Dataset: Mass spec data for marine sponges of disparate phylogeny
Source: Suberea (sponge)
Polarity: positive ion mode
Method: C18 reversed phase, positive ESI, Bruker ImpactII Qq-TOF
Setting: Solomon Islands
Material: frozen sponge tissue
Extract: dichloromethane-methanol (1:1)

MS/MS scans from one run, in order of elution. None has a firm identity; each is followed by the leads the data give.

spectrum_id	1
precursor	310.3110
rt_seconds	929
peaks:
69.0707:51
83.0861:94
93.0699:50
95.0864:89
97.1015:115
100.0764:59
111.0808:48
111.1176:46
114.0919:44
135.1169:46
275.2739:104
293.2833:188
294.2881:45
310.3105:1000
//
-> The ion is C20H40NO+.
Peaks:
- 310.3105: C20H40NO+ precursor
- 275.2739: C20H35+ loss of H2O + NH3
- 135.1169: C10H15+ loss of C10H25NO
- 114.0919: C6H12NO+ loss of C14H28
- 111.1176: C8H15+ loss of C12H25NO
- 111.0808: C7H11O+ loss of C13H29N
- 100.0764: C5H10NO+
- 97.1015: C7H13+
- 95.0864: C7H11+
- 93.0699: C7H9+
- 83.0861: C6H11+
- 69.0707: C5H9+

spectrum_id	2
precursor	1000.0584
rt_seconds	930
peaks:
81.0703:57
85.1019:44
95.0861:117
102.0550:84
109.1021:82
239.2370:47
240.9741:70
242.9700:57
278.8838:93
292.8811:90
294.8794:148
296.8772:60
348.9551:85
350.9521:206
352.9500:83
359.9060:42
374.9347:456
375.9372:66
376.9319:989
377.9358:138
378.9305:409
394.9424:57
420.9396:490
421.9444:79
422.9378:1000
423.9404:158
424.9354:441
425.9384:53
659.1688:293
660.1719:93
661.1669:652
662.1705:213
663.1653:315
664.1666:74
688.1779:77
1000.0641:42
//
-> Fragments with one fitting formula: 109.1021 C8H13+, 102.0550 C4H8NO2+, 95.0861 C7H11+, 81.0703 C6H9+.

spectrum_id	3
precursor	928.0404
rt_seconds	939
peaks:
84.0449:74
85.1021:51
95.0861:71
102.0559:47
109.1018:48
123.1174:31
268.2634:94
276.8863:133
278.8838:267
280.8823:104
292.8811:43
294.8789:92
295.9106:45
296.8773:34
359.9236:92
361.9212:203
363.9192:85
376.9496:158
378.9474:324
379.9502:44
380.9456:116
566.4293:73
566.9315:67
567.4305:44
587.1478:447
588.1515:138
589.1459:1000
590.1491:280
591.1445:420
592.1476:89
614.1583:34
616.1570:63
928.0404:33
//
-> Fragments with one fitting formula: 95.0861 C7H11+, 85.1021 C6H13+, 84.0449 C4H6NO+.

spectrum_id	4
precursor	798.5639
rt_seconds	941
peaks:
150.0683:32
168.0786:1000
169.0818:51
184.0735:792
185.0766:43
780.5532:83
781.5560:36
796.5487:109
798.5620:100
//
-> Likely the lipid PC 36:4;O (C44H80NO9P, [M+H]+).
Peaks:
- 798.5620: C44H81NO9P+ precursor
- 780.5532: C44H79NO8P+ loss of H2O
- 184.0735: C5H15NO4P+
- 168.0786: C5H15NO3P+

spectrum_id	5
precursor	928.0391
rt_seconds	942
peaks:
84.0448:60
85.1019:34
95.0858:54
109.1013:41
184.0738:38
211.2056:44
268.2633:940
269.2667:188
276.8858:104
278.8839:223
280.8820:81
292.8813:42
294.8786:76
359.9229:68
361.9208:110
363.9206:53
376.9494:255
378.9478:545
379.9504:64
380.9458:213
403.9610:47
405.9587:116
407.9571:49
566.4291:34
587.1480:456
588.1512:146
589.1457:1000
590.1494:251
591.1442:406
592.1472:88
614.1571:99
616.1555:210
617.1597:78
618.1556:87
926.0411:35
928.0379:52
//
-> Fragments with one fitting formula: 95.0858 C7H11+, 84.0448 C4H6NO+.

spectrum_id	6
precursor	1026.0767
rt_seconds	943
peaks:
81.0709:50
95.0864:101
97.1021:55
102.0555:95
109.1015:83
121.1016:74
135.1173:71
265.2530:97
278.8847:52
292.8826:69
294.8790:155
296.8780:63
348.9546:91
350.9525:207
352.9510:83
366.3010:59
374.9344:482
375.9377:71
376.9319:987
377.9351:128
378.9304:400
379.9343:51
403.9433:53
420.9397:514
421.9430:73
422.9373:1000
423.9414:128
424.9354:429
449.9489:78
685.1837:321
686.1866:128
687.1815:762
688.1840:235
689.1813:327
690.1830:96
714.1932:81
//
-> Fragments with one fitting formula: 135.1173 C10H15+, 121.1016 C9H13+, 109.1015 C8H13+, 102.0555 C4H8NO2+, 97.1021 C7H13+, 95.0864 C7H11+.

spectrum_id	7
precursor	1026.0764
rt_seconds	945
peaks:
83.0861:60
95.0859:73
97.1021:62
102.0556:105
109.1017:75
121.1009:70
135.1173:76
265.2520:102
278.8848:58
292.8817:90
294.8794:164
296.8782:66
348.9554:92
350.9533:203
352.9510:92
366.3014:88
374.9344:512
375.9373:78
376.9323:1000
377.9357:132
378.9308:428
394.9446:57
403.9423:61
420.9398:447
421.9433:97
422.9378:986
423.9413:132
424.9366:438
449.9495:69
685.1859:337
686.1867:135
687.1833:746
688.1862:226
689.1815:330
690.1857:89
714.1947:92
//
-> Fragments with one fitting formula: 135.1173 C10H15+, 121.1009 C9H13+, 109.1017 C8H13+, 102.0556 C4H8NO2+, 97.1021 C7H13+, 95.0859 C7H11+, 83.0861 C6H11+.

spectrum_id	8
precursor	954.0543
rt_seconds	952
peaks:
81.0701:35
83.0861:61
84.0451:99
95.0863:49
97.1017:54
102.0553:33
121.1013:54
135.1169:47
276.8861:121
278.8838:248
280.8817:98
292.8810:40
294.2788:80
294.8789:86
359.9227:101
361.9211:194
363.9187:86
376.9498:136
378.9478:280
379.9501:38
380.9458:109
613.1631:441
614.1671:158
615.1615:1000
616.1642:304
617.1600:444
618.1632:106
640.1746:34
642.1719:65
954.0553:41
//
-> Fragments with one fitting formula: 121.1013 C9H13+, 97.1017 C7H13+, 84.0451 C4H6NO+, 83.0861 C6H11+.

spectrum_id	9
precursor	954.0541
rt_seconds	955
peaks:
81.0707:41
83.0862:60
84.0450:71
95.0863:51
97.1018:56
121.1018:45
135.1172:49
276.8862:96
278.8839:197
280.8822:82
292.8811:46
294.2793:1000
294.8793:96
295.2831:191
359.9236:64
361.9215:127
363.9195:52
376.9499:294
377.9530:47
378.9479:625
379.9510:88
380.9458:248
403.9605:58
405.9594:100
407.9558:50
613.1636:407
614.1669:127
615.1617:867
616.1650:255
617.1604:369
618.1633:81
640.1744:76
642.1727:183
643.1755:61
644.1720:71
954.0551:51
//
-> Fragments with one fitting formula: 97.1018 C7H13+, 95.0863 C7H11+, 84.0450 C4H6NO+, 83.0862 C6H11+.

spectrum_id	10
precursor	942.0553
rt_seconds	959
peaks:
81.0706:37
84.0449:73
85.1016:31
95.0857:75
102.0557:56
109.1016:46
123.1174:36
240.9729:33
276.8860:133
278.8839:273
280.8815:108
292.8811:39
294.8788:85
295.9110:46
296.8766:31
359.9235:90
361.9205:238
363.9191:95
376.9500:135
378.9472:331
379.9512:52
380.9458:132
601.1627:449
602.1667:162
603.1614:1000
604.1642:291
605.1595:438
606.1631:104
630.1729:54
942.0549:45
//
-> Fragments with one fitting formula: 102.0557 C4H8NO2+, 95.0857 C7H11+, 84.0449 C4H6NO+.

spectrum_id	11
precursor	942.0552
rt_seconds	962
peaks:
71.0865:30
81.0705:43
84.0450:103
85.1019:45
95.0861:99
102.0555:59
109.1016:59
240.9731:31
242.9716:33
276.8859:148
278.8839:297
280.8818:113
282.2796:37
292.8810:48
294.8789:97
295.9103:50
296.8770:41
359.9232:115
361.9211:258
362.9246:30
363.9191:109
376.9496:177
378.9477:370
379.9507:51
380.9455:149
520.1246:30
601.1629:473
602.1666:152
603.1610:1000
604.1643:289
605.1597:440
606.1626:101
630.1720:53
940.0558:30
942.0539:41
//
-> Fragments with one fitting formula: 109.1016 C8H13+, 102.0555 C4H8NO2+, 95.0861 C7H11+, 84.0450 C4H6NO+.

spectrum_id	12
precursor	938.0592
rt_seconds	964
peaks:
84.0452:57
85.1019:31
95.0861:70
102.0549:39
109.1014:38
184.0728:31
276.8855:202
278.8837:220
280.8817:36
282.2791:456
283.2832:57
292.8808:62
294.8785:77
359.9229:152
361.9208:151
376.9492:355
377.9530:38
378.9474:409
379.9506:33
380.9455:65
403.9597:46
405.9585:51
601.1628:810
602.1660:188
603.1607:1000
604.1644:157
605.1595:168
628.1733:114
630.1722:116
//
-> Fragments with one fitting formula: 95.0861 C7H11+, 84.0452 C4H6NO+.

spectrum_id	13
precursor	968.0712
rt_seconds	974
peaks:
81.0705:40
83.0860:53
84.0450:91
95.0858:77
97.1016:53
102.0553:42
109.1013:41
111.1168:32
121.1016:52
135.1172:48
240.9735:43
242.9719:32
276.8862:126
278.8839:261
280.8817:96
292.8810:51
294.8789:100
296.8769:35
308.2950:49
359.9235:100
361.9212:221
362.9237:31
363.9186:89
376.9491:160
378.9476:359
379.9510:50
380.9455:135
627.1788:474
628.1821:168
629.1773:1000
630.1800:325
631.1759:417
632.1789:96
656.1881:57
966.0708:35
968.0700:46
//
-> Fragments with one fitting formula: 121.1016 C9H13+, 97.1016 C7H13+, 95.0858 C7H11+, 84.0450 C4H6NO+, 83.0860 C6H11+.

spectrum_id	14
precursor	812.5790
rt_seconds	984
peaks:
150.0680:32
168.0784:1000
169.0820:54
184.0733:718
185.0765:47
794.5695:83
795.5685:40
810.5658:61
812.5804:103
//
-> Ion formula probably C45H83NO9P+.
Peaks:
- 812.5804: C45H83NO9P+ precursor
- 794.5695: C45H81NO8P+ loss of H2O
- 184.0733: C5H15NO4P+
- 168.0784: C5H15NO3P+

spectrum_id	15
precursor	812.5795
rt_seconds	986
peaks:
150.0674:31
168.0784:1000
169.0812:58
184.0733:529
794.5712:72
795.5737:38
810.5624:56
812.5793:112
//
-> Ion formula probably C45H83NO9P+.
Peaks:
- 812.5793: C45H83NO9P+ precursor
- 794.5712: C45H81NO8P+ loss of H2O
- 184.0733: C5H15NO4P+
- 168.0784: C5H15NO3P+

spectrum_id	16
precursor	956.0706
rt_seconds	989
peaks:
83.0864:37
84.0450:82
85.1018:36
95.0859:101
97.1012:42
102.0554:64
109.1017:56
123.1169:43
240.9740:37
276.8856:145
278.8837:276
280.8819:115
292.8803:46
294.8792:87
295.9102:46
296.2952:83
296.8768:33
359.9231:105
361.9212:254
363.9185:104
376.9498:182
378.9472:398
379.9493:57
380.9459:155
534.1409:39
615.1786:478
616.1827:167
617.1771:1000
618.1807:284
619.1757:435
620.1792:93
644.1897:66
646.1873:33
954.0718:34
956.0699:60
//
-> Fragments with one fitting formula: 109.1017 C8H13+, 102.0554 C4H8NO2+, 95.0859 C7H11+, 84.0450 C4H6NO+.
